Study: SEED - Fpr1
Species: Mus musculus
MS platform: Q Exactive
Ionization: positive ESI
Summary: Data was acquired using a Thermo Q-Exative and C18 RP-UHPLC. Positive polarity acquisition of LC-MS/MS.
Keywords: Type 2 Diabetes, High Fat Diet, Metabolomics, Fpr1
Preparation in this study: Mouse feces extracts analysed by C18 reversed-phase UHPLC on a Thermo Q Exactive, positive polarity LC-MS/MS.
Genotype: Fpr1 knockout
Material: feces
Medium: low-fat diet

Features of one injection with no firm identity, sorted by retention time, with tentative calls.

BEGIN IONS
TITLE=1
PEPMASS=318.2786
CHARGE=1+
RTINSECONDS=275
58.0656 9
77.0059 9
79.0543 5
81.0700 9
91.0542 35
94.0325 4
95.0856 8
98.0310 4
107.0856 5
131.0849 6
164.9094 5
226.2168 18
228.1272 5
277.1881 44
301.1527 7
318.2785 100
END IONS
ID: Ion formula C21H36NO+; adduct and structure open.
Assigned peaks: 58.0656 = C3H8N+; 79.0543 = C6H7+; 81.0700 = C6H9+; 91.0542 = C7H7+; 95.0856 = C7H11+; 107.0856 = C8H11+; 131.0849 = C10H11+ loss of C11H25NO; 226.2168 = C14H28NO+ loss of C7H8; 318.2785 = precursor

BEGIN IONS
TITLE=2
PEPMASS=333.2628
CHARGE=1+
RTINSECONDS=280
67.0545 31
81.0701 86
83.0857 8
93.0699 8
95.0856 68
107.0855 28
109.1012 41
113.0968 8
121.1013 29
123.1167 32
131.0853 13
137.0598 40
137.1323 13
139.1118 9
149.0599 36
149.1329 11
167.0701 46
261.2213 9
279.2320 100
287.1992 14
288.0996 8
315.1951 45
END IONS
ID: Best ion formula, uncertain: C18H37O5+.
Structure candidates for C18H36O5 [M+H]+, most likely first: Isophloionolic acid, O=C(O)CCCCCCCC(O)C(O)CCCCCCCCO 13%; 11,12,13-trihydroxyoctadecanoic acid, CCCCCC(O)C(O)C(O)CCCCCCCCCC(=O)O 3%; something else 84%
Assigned peaks: 67.0545 = C5H7+; 81.0701 = C6H9+; 83.0857 = C6H11+; 93.0699 = C7H9+; 95.0856 = C7H11+; 107.0855 = C8H11+; 109.1012 = C8H13+; 113.0968 = C7H13O+; 121.1013 = C9H13+; 123.1167 = C9H15+; 131.0853 = C10H11+; 137.0598 = C8H9O2+ loss of C10H28O3; 137.1323 = C10H17+ loss of C8H20O5; 139.1118 = C9H15O+ loss of C9H22O4; 149.1329 = C11H17+ loss of C7H20O5; 261.2213 = C18H29O+ loss of H8O4; 279.2320 = C18H31O2+ loss of 3 H2O

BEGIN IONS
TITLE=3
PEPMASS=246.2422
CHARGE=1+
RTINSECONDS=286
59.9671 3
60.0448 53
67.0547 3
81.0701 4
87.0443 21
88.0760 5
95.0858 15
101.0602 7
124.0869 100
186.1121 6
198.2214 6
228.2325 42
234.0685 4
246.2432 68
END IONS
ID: Ion formula C14H32NO2+; adduct and structure open.
Assigned peaks: 81.0701 = C6H9+ loss of C8H23NO2; 87.0443 = C4H7O2+ loss of C10H25N; 95.0858 = C7H11+ loss of C7H21NO2; 101.0602 = C5H9O2+ loss of C9H23N; 198.2214 = C13H28N+ loss of CH4O2; 228.2325 = C14H30NO+ loss of H2O; 246.2432 = precursor

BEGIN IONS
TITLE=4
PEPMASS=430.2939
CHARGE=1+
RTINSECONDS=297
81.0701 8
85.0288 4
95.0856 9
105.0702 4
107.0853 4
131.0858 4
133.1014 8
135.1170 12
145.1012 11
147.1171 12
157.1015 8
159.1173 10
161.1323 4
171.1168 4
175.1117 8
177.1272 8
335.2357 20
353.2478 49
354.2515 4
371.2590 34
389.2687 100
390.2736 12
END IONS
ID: Candidate ion formulas, none certain: C26H40NO4+ 0.69. If C26H40NO4+: peaks explained: 389.2687 C24H37O4+, 371.2590 C24H35O3+, 353.2478 C24H33O2+, 335.2357 C24H31O+, 177.1272 C12H17O+, 175.1117 C12H15O+, 171.1168 C13H15+, 161.1323 C12H17+, 159.1173 C12H15+, 157.1015 C12H13+, 147.1171 C11H15+, 145.1012 C11H13+, 135.1170 C10H15+, 133.1014 C10H13+, 131.0858 C10H11+, 107.0853 C8H11+, 105.0702 C8H9+, 95.0856 C7H11+, 85.0288 C4H5O2+, 81.0701 C6H9+. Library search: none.

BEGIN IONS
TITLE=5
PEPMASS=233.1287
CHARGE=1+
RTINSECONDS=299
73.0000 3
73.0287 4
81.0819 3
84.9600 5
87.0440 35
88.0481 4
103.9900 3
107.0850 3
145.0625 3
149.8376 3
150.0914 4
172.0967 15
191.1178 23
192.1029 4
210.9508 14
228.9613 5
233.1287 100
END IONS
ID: Best ion formula, uncertain: C13H17N2O2+. The call may need more than this one scan.
Assigned peaks: 73.0287 = C3H5O2+ loss of C10H12N2; 87.0440 = C4H7O2+ loss of C9H10N2; 107.0850 = C8H11+ loss of C5H6N2O2; 150.0914 = C9H12NO+ loss of C4H5NO; 191.1178 = C11H15N2O+ loss of C2H2O; 233.1287 = precursor

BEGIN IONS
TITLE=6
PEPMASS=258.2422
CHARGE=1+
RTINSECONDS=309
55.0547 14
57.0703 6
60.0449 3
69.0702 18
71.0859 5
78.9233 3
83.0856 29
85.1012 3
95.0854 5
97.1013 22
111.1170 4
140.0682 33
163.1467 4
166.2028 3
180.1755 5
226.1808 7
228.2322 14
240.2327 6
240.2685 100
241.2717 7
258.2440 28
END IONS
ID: Best ion formula, uncertain: C15H32NO2+.

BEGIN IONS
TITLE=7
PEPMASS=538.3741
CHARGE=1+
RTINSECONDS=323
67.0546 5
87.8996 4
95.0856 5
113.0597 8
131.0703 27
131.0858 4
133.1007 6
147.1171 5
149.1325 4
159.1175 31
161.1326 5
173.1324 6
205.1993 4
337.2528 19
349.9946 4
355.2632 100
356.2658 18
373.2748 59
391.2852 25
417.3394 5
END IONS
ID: Likely formula C30H48O7 ([M+NH4]+, ion C30H52NO7+). Likely class: Steroids and steroid derivatives.
Assigned peaks: 67.0546 = C5H7+; 95.0856 = C7H11+; 113.0597 = C6H9O2+; 131.0703 = C6H11O3+; 131.0858 = C10H11+; 133.1007 = C10H13+; 147.1171 = C11H15+; 159.1175 = C12H15+; 161.1326 = C12H17+; 173.1324 = C13H17+; 373.2748 = C24H37O3+ loss of C6H15NO4; 391.2852 = C24H39O4+ loss of C6H13NO3

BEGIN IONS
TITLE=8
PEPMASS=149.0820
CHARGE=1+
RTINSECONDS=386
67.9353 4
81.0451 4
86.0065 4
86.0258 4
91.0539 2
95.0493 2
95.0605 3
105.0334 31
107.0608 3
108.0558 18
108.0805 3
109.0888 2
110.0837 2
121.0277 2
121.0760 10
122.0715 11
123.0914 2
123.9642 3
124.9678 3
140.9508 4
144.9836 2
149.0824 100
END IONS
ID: Ion formula C7H9N4+; adduct and structure open.

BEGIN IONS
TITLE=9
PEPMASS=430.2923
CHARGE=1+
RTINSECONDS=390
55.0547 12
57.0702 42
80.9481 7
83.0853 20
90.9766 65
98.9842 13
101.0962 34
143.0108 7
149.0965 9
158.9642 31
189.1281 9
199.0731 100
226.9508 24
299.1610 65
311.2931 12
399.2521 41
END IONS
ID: Best ion formula, uncertain: C19H45NO7P+.
Assigned peaks: 55.0547 = C4H7+; 57.0702 = C4H9+; 83.0853 = C6H11+; 98.9842 = H4O4P+; 101.0962 = C6H13O+; 143.0108 = C2H8O5P+; 149.0965 = C10H13O+; 189.1281 = C13H17O+; 199.0731 = C6H16O5P+; 299.1610 = C12H28O6P+ loss of C7H17NO; 399.2521 = C18H40O7P+ loss of CH5N

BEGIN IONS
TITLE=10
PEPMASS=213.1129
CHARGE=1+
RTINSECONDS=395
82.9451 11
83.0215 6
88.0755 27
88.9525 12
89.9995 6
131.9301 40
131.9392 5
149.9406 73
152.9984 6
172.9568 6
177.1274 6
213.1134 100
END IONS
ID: Reads as inorganic or metal-containing ion.

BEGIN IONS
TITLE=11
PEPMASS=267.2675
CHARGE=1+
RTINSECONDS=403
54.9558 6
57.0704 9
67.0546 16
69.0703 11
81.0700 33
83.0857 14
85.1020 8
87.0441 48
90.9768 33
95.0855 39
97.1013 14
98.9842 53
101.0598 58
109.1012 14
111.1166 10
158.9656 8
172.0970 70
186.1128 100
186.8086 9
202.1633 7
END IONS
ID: Best ion formula, uncertain: C18H35O+. Some main peaks are unassigned, so the spectrum may be mixed.

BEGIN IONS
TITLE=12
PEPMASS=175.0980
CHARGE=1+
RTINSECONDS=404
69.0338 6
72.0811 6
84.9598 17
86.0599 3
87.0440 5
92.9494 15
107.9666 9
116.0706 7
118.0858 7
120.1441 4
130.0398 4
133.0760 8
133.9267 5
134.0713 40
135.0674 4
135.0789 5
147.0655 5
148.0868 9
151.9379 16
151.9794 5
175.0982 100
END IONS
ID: Best ion formula, uncertain: C9H11N4+. The call may need more than this one scan.

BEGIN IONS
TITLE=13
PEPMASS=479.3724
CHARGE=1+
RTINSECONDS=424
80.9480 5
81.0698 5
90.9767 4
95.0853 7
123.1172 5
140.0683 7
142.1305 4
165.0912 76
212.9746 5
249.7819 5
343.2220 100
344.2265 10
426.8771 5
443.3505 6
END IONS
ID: Likely formula C29H50O5 ([M+H]+, ion C29H51O5+). Some main peaks are unassigned, so the spectrum may be mixed.

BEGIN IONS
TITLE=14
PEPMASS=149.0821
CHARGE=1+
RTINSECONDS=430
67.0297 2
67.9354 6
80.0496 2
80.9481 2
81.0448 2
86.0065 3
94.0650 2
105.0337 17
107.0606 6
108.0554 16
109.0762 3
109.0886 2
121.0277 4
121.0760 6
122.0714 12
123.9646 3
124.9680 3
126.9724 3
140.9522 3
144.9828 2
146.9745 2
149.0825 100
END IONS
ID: Ion formula C7H9N4+; adduct and structure open.

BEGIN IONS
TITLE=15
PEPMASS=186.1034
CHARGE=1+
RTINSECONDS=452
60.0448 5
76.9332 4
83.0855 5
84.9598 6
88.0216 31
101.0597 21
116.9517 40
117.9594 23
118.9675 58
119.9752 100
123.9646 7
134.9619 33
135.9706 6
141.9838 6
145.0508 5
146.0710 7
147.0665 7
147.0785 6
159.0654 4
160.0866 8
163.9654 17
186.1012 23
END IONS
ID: Small ions: 160.0866 C9H10N3+, 146.0710 C8H8N3+, 83.0855 C6H11+. No formula scored well. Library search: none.

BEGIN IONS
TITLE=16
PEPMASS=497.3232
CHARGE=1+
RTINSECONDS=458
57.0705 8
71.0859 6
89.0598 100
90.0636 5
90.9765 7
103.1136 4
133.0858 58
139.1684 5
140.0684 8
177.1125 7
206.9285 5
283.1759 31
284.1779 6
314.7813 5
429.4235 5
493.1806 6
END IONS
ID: Small ions: 133.0858 C6H13O3+, 89.0598 C4H9O2+, 71.0859 C5H11+, 57.0705 C4H9+. No formula scored well. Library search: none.
